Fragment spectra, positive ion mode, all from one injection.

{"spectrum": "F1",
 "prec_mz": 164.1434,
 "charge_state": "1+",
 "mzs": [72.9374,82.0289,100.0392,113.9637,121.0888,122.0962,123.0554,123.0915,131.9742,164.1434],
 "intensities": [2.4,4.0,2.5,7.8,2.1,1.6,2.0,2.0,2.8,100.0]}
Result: Tentative composition C11H18N+. This scan alone may not settle the call. It comes off at 345 s.

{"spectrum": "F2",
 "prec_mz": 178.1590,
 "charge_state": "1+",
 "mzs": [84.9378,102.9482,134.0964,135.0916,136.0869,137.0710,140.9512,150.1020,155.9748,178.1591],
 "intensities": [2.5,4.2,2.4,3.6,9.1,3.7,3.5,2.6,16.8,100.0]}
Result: The ion is C12H20N+. This scan alone may not settle the call. It comes off at 345 s.

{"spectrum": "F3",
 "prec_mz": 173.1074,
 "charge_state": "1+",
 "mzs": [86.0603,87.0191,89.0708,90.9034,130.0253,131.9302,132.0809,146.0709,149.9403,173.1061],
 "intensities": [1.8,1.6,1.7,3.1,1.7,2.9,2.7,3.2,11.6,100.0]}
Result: The ion is C11H13N2+. This scan alone may not settle the call. It comes off at 346 s.

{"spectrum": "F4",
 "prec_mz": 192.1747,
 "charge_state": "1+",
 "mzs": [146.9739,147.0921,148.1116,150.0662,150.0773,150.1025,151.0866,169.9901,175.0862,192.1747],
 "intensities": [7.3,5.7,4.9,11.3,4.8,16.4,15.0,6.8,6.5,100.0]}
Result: The ion is C13H22N+. This scan alone may not settle the call. It comes off at 346 s.

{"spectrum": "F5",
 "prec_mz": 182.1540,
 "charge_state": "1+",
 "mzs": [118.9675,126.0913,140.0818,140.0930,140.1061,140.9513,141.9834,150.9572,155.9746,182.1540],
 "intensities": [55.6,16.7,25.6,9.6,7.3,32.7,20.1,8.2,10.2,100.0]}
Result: Likely inorganic or metal-containing ion. This scan alone may not settle the call. It comes off at 346 s.

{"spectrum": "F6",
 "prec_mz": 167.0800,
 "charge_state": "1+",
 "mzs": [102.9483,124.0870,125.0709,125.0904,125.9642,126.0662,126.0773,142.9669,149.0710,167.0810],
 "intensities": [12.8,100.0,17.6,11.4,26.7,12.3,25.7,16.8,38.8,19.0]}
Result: Unassigned. It comes off at 347 s.

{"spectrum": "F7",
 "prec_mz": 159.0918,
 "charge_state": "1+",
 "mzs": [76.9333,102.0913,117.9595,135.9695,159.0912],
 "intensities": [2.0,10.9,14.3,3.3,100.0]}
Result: Likely inorganic or metal-containing ion. This scan alone may not settle the call. It comes off at 347 s.

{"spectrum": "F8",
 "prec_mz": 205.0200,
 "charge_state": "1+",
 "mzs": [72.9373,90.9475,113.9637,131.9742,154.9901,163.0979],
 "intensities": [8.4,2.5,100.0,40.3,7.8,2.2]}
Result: Likely inorganic or metal-containing ion. It comes off at 347 s.

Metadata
Acquired on: Q Exactive
Sample: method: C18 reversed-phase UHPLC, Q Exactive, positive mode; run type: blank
Study: SEED - Rat Cecum
Tags: SEED, CMI, rat, cecum
Accession: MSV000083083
